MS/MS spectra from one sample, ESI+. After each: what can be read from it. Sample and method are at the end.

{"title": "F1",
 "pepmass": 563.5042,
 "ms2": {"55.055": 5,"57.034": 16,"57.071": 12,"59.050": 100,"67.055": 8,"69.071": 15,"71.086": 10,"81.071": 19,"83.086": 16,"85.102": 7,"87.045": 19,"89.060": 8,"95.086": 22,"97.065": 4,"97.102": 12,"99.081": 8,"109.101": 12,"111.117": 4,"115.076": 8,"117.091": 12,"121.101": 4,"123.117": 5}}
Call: Fragments with one fitting formula: 117.091 C6H13O2+, 115.076 C6H11O2+, 109.101 C8H13+, 99.081 C6H11O+, 97.102 C7H13+, 95.086 C7H11+, 89.060 C4H9O2+, 87.045 C4H7O2+, 85.102 C6H13+, 83.086 C6H11+, 81.071 C6H9+, 71.086 C5H11+, 69.071 C5H9+, 67.055 C5H7+, 59.050 C3H7O+, 57.071 C4H9+, 57.034 C3H5O+, 55.055 C4H7+. No formula scored well. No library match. Elutes at 60.1 min.

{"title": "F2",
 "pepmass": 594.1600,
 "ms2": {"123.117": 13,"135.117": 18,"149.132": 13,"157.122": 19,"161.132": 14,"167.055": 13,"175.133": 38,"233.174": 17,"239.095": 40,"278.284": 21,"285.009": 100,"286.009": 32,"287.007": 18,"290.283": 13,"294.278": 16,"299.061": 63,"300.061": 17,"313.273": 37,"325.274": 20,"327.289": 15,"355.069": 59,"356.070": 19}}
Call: Reads as siloxane background ion. Elutes at 60.4 min.

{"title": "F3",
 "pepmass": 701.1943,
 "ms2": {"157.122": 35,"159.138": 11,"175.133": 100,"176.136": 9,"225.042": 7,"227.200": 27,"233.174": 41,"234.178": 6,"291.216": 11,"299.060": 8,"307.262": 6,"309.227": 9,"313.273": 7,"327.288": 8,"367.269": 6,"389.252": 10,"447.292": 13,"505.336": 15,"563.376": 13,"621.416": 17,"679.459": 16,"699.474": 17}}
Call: No formula scored well. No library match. Elutes at 60.5 min.

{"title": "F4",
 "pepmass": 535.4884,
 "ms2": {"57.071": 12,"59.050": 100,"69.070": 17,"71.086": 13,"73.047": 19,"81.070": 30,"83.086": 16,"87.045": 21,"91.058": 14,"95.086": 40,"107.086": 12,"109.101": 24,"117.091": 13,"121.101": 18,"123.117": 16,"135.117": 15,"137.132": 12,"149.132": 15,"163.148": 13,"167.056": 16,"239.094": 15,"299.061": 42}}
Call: Fragments with one fitting formula: 135.117 C10H15+, 123.117 C9H15+, 121.101 C9H13+, 109.101 C8H13+, 107.086 C8H11+, 95.086 C7H11+, 87.045 C4H7O2+, 83.086 C6H11+, 81.070 C6H9+, 71.086 C5H11+, 69.070 C5H9+, 59.050 C3H7O+, 57.071 C4H9+. No formula scored well. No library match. Elutes at 60.4 min.

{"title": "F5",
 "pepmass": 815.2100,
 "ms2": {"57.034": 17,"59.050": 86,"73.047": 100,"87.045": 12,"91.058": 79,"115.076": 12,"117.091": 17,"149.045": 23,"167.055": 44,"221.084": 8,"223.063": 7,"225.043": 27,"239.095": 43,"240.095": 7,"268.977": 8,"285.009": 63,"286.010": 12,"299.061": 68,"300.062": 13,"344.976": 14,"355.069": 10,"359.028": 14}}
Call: Reads as siloxane background ion. Elutes at 60.4 min.

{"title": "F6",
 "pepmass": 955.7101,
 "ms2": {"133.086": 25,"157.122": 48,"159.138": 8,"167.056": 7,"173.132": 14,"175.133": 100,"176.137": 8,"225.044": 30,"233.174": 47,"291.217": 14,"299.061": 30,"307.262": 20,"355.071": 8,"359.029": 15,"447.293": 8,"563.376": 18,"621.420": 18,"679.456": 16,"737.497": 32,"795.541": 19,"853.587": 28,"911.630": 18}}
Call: No formula scored well. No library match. Elutes at 60.3 min.

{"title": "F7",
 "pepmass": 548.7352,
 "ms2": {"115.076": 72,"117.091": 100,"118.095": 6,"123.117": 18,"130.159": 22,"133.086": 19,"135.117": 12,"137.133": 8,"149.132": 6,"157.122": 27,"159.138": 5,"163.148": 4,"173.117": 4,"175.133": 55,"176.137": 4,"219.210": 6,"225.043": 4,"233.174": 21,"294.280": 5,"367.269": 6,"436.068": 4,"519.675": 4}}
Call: Fragments with one fitting formula: 137.133 C10H17+, 130.159 C8H20N+, 123.117 C9H15+. No formula scored well. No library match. Elutes at 60.3 min.

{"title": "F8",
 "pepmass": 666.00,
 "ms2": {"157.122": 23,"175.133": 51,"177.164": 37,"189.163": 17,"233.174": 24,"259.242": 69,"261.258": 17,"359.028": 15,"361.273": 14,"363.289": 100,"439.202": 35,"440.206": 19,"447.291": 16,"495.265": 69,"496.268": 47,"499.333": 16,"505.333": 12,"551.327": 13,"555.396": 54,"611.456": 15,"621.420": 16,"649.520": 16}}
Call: No formula scored well. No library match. Elutes at 60.5 min.

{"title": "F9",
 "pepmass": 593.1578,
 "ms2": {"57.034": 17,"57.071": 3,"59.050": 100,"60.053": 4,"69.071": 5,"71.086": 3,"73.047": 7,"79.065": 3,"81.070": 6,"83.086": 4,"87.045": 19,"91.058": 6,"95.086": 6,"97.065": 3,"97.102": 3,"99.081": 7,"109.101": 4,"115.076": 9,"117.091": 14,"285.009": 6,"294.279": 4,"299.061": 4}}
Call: Fragments with one fitting formula: 117.091 C6H13O2+, 115.076 C6H11O2+, 99.081 C6H11O+, 95.086 C7H11+, 87.045 C4H7O2+, 81.070 C6H9+, 59.050 C3H7O+, 57.034 C3H5O+. No formula scored well. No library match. Elutes at 60.1 min.

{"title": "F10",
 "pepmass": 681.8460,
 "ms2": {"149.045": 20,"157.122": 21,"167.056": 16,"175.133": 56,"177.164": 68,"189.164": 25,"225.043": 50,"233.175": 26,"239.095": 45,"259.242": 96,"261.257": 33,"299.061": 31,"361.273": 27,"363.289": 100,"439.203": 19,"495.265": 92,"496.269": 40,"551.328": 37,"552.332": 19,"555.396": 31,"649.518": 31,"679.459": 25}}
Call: No formula scored well. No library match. Elutes at 60.2 min.

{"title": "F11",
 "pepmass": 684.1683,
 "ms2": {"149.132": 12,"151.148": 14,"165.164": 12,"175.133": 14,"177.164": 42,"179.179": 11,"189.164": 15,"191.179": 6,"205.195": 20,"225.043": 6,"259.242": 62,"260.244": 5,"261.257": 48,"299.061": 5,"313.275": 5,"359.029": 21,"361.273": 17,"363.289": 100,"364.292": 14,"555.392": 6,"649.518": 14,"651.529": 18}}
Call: Fragments with one fitting formula: 151.148 C11H19+, 149.132 C11H17+. No formula scored well. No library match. Elutes at 60.4 min.

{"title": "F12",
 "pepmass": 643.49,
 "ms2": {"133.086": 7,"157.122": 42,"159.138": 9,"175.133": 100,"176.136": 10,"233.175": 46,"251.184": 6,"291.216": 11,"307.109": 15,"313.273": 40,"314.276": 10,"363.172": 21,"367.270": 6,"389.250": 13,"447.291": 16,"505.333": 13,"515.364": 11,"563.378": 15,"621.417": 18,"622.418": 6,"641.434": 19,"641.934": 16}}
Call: No formula scored well. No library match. Elutes at 60.3 min.

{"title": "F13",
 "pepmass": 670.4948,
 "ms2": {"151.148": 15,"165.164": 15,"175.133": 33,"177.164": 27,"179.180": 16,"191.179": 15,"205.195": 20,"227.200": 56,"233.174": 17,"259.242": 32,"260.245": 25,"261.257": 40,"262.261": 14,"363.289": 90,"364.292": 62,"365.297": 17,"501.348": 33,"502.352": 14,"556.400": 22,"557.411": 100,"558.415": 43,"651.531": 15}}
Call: Fragments with one fitting formula: 165.164 C12H21+, 151.148 C11H19+. No formula scored well. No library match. Elutes at 60.2 min.

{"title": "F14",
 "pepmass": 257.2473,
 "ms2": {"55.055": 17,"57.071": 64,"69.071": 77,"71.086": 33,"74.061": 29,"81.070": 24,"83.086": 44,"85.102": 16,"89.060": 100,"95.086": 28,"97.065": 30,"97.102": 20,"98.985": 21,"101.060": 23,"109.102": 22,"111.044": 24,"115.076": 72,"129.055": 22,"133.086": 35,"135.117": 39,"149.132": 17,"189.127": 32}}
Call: Fragments with one fitting formula: 115.076 C6H11O2+, 101.060 C5H9O2+, 97.102 C7H13+, 89.060 C4H9O2+, 85.102 C6H13+, 83.086 C6H11+, 71.086 C5H11+, 69.071 C5H9+, 57.071 C4H9+, 55.055 C4H7+. Commonly read as 89.060 (polyethylene glycol unit), though other structures fit. No formula scored well. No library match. Elutes at 60.1 min.

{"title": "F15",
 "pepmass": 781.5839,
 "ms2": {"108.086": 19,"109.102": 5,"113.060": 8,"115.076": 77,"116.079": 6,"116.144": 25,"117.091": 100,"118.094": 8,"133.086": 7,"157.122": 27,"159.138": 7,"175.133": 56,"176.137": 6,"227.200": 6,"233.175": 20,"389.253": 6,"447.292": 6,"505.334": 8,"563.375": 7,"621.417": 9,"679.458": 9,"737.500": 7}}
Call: Fragments with one fitting formula: 117.091 C6H13O2+, 116.144 C7H18N+, 115.076 C6H11O2+, 113.060 C6H9O2+, 109.102 C8H13+. No formula scored well. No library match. Elutes at 60.4 min.

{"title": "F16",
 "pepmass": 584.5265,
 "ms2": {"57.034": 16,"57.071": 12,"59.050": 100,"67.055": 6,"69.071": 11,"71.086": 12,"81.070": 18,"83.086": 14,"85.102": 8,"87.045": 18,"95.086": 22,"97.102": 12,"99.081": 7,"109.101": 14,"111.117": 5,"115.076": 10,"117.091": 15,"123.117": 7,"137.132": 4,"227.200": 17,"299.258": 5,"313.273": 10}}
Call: Fragments with one fitting formula: 123.117 C9H15+, 117.091 C6H13O2+, 115.076 C6H11O2+, 109.101 C8H13+, 99.081 C6H11O+, 97.102 C7H13+, 95.086 C7H11+, 87.045 C4H7O2+, 85.102 C6H13+, 83.086 C6H11+, 81.070 C6H9+, 71.086 C5H11+, 69.071 C5H9+, 67.055 C5H7+, 59.050 C3H7O+, 57.071 C4H9+, 57.034 C3H5O+. No formula scored well. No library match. Elutes at 60.2 min.

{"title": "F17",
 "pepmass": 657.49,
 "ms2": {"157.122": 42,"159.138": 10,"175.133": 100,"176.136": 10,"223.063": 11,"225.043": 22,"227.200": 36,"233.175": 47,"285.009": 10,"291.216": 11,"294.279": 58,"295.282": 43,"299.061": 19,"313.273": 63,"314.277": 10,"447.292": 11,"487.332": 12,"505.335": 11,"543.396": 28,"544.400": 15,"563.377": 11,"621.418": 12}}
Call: No formula scored well. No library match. Elutes at 60.3 min.

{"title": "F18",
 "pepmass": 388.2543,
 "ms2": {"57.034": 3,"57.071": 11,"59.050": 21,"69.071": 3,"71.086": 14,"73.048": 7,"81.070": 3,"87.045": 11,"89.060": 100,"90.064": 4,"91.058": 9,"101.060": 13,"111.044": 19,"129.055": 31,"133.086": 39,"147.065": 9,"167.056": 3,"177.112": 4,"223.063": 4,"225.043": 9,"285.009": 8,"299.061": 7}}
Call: Fragments with one fitting formula: 111.044 C6H7O2+, 101.060 C5H9O2+, 89.060 C4H9O2+, 87.045 C4H7O2+, 71.086 C5H11+, 59.050 C3H7O+, 57.071 C4H9+. Commonly read as 89.060 (polyethylene glycol unit), though other structures fit. No formula scored well. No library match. Elutes at 60.1 min.

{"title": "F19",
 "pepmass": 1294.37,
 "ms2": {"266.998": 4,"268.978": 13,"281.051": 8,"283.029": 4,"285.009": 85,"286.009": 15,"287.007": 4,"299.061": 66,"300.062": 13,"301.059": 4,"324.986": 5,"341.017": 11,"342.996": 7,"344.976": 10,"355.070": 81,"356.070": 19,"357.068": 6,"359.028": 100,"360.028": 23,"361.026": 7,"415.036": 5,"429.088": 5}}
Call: Reads as siloxane background ion. Elutes at 60.2 min.

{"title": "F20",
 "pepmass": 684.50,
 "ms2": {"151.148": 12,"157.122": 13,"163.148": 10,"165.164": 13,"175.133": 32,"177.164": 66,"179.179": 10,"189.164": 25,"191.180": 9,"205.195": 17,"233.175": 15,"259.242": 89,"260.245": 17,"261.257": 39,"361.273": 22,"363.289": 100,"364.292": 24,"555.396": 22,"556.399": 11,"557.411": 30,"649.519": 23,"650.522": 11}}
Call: Fragments with one fitting formula: 165.164 C12H21+, 151.148 C11H19+. No formula scored well. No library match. Elutes at 60.2 min.

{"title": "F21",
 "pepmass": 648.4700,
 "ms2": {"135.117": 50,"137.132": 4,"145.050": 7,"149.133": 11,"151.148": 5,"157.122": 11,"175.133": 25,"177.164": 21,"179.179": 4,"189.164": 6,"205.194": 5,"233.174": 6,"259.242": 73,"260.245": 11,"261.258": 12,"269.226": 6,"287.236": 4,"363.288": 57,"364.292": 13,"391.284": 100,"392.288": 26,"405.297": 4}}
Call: Fragments with one fitting formula: 149.133 C11H17+, 135.117 C10H15+. No formula scored well. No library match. Elutes at 60.2 min.

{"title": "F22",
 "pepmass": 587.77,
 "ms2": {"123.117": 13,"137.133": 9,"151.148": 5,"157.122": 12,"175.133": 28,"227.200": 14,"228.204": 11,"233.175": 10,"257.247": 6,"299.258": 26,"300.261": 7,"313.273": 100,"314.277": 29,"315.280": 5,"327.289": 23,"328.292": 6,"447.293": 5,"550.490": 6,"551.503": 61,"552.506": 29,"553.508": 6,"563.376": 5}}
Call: Fragments with one fitting formula: 137.133 C10H17+, 123.117 C9H15+. No formula scored well. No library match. Elutes at 60.5 min.

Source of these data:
Source: Theonella swinhoei
MS platform: Q Exactive
Preparation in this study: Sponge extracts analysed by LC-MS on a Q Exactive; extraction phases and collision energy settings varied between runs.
Study: Theonella swinhoei (white chemotype)
